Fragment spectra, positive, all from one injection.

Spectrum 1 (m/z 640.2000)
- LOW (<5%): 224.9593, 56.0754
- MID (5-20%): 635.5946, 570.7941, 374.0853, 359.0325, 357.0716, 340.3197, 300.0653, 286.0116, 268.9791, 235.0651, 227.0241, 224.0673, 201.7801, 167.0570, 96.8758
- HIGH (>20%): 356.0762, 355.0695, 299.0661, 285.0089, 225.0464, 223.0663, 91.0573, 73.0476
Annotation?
Likely siloxane background ion. (p = 0.95). Eluted at 5.8 min.

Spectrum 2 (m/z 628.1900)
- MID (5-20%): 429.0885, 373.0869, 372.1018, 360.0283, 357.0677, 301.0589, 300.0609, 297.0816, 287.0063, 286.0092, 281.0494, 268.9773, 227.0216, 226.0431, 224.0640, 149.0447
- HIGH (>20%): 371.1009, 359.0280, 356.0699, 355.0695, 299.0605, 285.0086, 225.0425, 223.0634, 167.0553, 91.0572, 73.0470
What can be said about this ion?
Likely siloxane background ion. (p = 0.95). Eluted at 5.8 min.

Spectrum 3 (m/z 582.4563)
- LOW (<5%): 83.0860 [C6H11+]
- MID (5-20%): 582.4608 [C30H64NO9+ (precursor)], 327.2063, 299.2976, 177.1122 [C8H17O4+], 117.0916 [C6H13O2+], 73.0654 [C4H9O+]
- HIGH (>20%): 133.0860 [C6H13O3+], 89.0597 [C4H9O2+], 85.1012 [C6H13+], 73.0286 [C3H5O2+], 71.0858 [C5H11+], 57.0702 [C4H9+]
Annotation?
Ion C30H64NO9+, likely [M+NH4]+ of C30H60O9; structure open. (p = 0.81). Eluted at 5.8 min.

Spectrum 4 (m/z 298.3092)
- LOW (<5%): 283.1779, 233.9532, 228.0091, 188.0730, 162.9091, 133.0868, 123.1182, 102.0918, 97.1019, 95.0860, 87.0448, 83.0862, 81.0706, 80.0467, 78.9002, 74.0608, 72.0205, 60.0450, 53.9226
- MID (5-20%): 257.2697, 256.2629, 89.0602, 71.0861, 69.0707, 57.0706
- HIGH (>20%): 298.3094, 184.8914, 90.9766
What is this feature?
Ion C19H40NO+, likely [M+H]+ of C19H39NO; structure open. Eluted at 5.7 min.

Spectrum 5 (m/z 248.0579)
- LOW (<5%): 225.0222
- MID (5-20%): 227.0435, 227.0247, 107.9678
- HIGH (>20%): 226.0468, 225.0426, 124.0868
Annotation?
Likely siloxane background ion. (p = 0.95). Eluted at 5.8 min.

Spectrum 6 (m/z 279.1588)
- MID (5-20%): 150.0268, 90.9776, 57.0708 [C4H9+]
- HIGH (>20%): 149.0233 [C8H5O3+]
Identity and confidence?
Ion C16H23O4+, likely [M+H]+ of C16H22O4; structure open. Likely class: Benzene and substituted derivatives. (p = 0.99). Eluted at 5.8 min.
Structure candidates for C16H22O4 [M+H]+, most likely first: Dibutyl phthalate, CCCCOC(=O)c1ccccc1C(=O)OCCCC: 0.30; Diisobutyl phthalate, CC(C)COC(=O)c1ccccc1C(=O)OCC(C)C: 0.08; not listed: 0.62

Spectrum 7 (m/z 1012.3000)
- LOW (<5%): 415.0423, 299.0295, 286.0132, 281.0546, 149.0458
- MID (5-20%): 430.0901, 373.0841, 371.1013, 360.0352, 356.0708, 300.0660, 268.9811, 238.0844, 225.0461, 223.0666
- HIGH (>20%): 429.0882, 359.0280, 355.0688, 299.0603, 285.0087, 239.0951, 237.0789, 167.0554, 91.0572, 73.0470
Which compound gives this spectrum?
Likely siloxane background ion. (p = 0.95). Eluted at 5.8 min.

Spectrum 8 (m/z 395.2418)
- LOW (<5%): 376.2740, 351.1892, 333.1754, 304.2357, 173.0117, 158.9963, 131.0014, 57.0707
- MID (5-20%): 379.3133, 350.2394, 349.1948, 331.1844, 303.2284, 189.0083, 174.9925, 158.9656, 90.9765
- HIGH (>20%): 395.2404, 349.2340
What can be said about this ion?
Tentative composition C20H36NaO6+. Eluted at 5.7 min.

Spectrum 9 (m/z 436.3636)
- MID (5-20%): 349.1903, 331.1818, 189.0079, 173.0120, 165.8943, 158.9967, 158.9656, 99.9330, 97.1021 [C7H13+], 83.0859 [C6H11+]
- HIGH (>20%): 391.3483, 195.1250, 133.0875, 90.9774, 89.0596, 85.1019 [C6H13+], 73.0286 [C3H5O2+], 71.0864 [C5H11+], 57.0706 [C4H9+]
Identity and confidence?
Ion formula C23H50NO6+; adduct and structure open. Likely class: Carboxylic acids and derivatives. A better scan would help confirm this. (p = 0.95). Eluted at 5.7 min.

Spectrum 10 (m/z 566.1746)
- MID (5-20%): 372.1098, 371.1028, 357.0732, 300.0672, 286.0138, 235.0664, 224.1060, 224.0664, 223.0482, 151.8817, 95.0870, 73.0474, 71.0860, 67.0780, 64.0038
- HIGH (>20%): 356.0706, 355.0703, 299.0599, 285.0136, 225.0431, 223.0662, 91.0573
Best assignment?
Likely siloxane background ion. (p = 0.95). Eluted at 5.7 min.

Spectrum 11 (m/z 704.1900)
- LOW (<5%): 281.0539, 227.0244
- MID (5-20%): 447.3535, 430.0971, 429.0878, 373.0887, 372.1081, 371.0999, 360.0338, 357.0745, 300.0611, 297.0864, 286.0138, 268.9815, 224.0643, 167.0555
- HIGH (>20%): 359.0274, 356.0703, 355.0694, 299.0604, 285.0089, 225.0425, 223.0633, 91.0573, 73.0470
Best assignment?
Likely siloxane background ion. (p = 0.95). Eluted at 5.7 min.

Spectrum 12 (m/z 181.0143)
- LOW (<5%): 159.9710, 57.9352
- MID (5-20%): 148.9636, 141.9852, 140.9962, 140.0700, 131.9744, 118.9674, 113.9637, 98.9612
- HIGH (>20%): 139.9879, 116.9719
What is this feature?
Likely inorganic or metal-containing ion. (p = 0.80). Eluted at 5.7 min.

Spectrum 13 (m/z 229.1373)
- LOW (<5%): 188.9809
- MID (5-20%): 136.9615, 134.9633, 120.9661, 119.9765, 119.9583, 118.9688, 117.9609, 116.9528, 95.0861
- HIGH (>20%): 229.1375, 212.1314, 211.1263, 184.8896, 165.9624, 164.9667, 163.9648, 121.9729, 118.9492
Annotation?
Mass differences fit H2O to 211.1263. Eluted at 5.7 min.

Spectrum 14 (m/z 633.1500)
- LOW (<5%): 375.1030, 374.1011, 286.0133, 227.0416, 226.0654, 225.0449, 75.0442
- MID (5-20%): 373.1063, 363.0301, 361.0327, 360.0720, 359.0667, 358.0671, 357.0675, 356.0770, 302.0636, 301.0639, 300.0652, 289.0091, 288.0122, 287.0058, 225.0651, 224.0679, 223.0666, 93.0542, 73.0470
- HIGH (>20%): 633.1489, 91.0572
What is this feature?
No confident match or formula. Eluted at 5.8 min.

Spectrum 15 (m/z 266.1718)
- MID (5-20%): 250.1840, 225.1303, 223.1178, 155.0484, 133.0861, 95.0860 [C7H11+], 90.9775, 89.0598, 81.0704 [C6H9+], 57.0707 [C4H9+]
- HIGH (>20%): 266.1716 [C13H25NNaO3+ (precursor)], 195.1227, 98.9841, 73.0286 [C3H5O2+]
What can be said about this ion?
Tentative composition C13H25NNaO3+. This ion alone may not settle the call. (p = 0.77). Eluted at 5.7 min.

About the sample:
Acquired on: Q Exactive
Study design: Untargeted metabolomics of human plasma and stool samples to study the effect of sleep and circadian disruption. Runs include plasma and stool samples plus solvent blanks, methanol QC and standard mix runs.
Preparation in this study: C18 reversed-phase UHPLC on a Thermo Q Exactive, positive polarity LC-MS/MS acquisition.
Method: C18 RP-UHPLC, positive mode, Q Exactive
Run type: pooled QC
Dataset: ONR HumanStudy
